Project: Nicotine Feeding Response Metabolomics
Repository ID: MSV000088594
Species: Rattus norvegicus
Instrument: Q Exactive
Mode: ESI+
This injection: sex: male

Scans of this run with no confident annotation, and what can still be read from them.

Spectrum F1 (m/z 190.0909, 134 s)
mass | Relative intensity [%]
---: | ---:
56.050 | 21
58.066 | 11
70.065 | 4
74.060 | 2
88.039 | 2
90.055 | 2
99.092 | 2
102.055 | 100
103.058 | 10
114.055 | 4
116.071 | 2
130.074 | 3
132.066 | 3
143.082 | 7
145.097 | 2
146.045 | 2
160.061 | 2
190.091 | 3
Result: Tentatively 2-[3-(carboxymethyl)imidazolidin-1-yl]acetic acid, O=C(O)CN1CCN(CC(=O)O)C1 (C7H12N2O4, [M+H]+). Class: Carboxylic acids and derivatives. The selected precursor is its M+1 isotope peak. Estimated probability 0.57.

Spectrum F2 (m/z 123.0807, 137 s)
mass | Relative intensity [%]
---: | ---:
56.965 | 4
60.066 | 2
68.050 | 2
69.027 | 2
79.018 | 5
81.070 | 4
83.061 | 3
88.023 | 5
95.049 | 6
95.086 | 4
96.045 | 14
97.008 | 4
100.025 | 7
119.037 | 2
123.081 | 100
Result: C8H11O+; most likely C8H10O as [M+H]+. No structure assigned.

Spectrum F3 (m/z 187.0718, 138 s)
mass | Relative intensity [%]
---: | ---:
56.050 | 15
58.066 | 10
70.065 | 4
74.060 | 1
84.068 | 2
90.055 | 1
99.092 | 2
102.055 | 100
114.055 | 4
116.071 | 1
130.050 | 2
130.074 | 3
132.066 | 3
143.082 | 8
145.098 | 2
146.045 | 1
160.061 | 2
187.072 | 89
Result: Ion formula probably C7H11N2O4+. Estimated probability 0.60.
Chance of each structure for C7H11N2O4 [M]+: O=C(O)C[N+]1(CC(=O)O)C=NCC1 11% | none of these 89%
Peaks: 56.050 = C3H6N+ | 58.066 = C3H8N+ | 102.055 = C4H8NO2+ (loss of C3H3NO2) | 143.082 = C6H11N2O2+ (loss of CO2) | 187.072 = precursor

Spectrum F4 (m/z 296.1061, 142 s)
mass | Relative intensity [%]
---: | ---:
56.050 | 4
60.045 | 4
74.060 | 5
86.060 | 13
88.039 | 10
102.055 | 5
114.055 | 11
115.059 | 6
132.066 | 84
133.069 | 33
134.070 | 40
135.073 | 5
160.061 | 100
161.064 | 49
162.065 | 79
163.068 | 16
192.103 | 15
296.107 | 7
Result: Fragments with one fitting formula: 132.066 C5H10NO3+, 114.055 C5H8NO2+, 88.039 C3H6NO2+, 86.060 C4H8NO+, 74.060 C3H8NO+. Formula: undetermined. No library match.

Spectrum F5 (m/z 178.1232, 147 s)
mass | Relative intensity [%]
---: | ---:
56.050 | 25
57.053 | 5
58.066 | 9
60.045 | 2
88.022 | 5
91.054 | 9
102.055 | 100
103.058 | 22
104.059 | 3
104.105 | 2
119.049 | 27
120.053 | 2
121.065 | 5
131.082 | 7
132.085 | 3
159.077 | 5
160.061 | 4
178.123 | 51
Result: Ion formula probably C11H16NO+. Much of the strong signal is not assigned to this ion.

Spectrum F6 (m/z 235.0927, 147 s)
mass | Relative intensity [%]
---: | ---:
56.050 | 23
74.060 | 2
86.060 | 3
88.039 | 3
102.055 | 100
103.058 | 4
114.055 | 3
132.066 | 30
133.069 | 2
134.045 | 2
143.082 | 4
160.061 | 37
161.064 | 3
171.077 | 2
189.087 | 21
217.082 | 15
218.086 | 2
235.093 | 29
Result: Likely Ethylenediaminetriacetic acid, O=C(O)CNCCN(CC(=O)O)CC(=O)O (C8H14N2O6, [M+H]+). Estimated probability 0.71.
Chance of each structure for C8H14N2O6 [M+H]+: Ethylenediaminetriacetic acid, O=C(O)CNCCN(CC(=O)O)CC(=O)O 71% | none of these 29%
Peaks: 56.050 = C3H6N+ | 102.055 = C4H8NO2+ (*CCNCC(=O)O) | 132.066 = C5H10NO3+ | 143.082 = C6H11N2O2+ (loss of C2H4O4) | 160.061 = C6H10NO4+ (*CCN(CC(=O)O)CC(=O)O) | 189.087 = C7H13N2O4+ (loss of CH2O2) | 217.082 = C8H13N2O5+ (loss of H2O) | 235.093 = precursor

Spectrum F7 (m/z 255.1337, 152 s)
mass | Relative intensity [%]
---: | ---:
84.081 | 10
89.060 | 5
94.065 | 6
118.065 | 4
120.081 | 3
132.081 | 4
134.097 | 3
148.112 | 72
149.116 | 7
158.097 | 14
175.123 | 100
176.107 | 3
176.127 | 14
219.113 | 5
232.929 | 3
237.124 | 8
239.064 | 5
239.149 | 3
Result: Tentatively pyrraline, NC(CCCCn1c(C=O)ccc1CO)C(=O)O (C12H18N2O4, [M+H]+). Estimated probability 0.69.
Chance of each structure for C12H18N2O4 [M+H]+: pyrraline, NC(CCCCn1c(C=O)ccc1CO)C(=O)O 69% | NC(CCCCc1cc(CO)[nH]c1C=O)C(=O)O 4% | none of these 27%
Peaks: 84.081 = C5H10N+ | 89.060 = C4H9O2+ | 94.065 = C6H8N+ | 148.112 = C10H14N+ | 158.097 = C11H12N+ (loss of CH7NO4) | 175.123 = C11H15N2+ (loss of CH4O4) | 219.113 = C12H15N2O2+ (loss of 2 H2O) | 237.124 = C12H17N2O3+ (loss of H2O)

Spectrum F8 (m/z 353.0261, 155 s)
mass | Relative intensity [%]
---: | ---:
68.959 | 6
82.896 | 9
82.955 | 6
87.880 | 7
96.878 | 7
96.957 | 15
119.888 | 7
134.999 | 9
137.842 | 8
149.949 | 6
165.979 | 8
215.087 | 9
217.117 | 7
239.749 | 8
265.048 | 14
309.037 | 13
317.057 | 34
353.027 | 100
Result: Reads as inorganic or metal-containing ion. Estimated probability 0.65.

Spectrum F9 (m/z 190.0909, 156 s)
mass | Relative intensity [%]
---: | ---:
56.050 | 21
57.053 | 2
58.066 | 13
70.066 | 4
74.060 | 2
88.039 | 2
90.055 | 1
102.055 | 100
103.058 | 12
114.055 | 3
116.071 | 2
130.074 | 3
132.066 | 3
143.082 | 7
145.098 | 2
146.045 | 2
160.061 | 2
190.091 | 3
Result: Tentatively 2-[3-(carboxymethyl)imidazolidin-1-yl]acetic acid, O=C(O)CN1CCN(CC(=O)O)C1 (C7H12N2O4, [M+H]+). The selected precursor is its M+1 isotope peak. Estimated probability 0.57.

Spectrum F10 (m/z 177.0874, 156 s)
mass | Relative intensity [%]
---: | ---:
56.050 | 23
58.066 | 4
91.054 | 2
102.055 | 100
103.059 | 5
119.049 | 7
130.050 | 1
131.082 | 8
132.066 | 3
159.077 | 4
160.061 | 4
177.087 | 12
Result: Likely Ethylenediaminediacetic acid, O=C(O)CNCCNCC(=O)O (C6H12N2O4, [M+H]+). Estimated probability 0.72.
Chance of each structure for C6H12N2O4 [M+H]+: Ethylenediaminediacetic acid, O=C(O)CNCCNCC(=O)O 72% | 2-[2-aminoethyl(carboxymethyl)amino]acetic acid, NCCN(CC(=O)O)CC(=O)O 11% | none of these 17%
Peaks: 56.050 = C3H6N+ | 102.055 = C4H8NO2+ (*CCNCC(=O)O) | 131.082 = C5H11N2O2+ (loss of CH2O2) | 160.061 = C6H10NO4+ (loss of NH3) | 177.087 = precursor

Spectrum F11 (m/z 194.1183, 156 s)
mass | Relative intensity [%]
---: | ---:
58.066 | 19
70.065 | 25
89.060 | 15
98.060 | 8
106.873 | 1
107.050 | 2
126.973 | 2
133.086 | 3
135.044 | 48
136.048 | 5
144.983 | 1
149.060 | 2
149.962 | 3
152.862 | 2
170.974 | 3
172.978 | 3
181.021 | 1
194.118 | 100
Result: Ion formula probably C11H16NO2+. Estimated probability 0.66.
Chance of each structure for C11H16NO2 [M]+: (3-carboxyphenyl)methyl-trimethylazanium, C[N+](C)(C)Cc1cccc(C(=O)O)c1 47% | (4-carboxyphenyl)methyl-trimethylazanium, C[N+](C)(C)Cc1ccc(C(=O)O)cc1 5% | none of these 48%
Peaks: 58.066 = C3H8N+ | 70.065 = C4H8N+ | 98.060 = C5H8NO+ (loss of C6H8O) | 135.044 = C8H7O2+ (loss of C3H9N) | 194.118 = precursor

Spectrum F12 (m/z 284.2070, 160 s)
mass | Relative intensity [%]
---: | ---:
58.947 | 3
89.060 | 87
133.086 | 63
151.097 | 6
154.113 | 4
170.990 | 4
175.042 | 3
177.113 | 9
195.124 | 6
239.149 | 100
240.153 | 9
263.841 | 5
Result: Tentatively 3,6,9,12,15-Pentaoxaheptadecan-1-ol, CCOCCOCCOCCOCCOCCO (C12H26O6, [M+NH4]+). Class: Organooxygen compounds. Estimated probability 0.55.
Chance of each structure for C12H26O6 [M+NH4]+: 3,6,9,12,15-Pentaoxaheptadecan-1-ol, CCOCCOCCOCCOCCOCCO 55% | none of these 45%
Peaks: 89.060 = C4H9O2+ | 133.086 = C6H13O3+ | 151.097 = C6H15O4+ | 195.124 = C8H19O5+ (loss of C4H11NO) | 239.149 = C10H23O6+ (loss of C2H7N)

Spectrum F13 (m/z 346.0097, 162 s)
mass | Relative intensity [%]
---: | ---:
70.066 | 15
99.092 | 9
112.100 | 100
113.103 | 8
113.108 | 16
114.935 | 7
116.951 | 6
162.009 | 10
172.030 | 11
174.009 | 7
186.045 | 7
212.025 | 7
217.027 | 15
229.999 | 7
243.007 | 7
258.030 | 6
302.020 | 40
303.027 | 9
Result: Likely iron adduct ion: FeC10H14N2O8+. A better scan would help confirm this. Estimated probability 0.70.

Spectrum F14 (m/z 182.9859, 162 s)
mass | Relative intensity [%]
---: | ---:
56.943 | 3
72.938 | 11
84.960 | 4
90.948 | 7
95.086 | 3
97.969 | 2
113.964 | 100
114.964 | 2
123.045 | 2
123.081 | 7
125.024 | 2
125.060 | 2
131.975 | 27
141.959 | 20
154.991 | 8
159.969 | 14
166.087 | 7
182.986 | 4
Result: Reads as inorganic or metal-containing ion. Estimated probability 0.80.

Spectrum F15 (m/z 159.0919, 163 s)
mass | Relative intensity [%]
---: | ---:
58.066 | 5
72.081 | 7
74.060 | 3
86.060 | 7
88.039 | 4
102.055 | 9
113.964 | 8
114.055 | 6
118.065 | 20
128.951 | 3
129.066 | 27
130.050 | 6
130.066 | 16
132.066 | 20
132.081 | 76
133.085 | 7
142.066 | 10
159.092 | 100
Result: C10H11N2+; most likely C10H10N2 as [M+H]+. No structure assigned. Estimated probability 0.75.
Chance of each structure for C10H10N2 [M+H]+: 1,2,3,4-tetrahydropyrrolo[2,3-b]indole, c1ccc2c3c([nH]c2c1)NCC3 7% | 3-(aziridin-2-yl)-1H-indole, c1ccc2c(C3CN3)c[nH]c2c1 5% | 2-(1H-indol-3-yl)ethanimine, N=CCc1c[nH]c2ccccc12 4% | none of these 84%
Peaks: 118.065 = C8H8N+ (loss of C2H3N) | 130.066 = C9H8N+ (loss of CH3N) | 132.081 = C9H10N+ (loss of HCN) | 142.066 = C10H8N+ (loss of NH3) | 159.092 = precursor
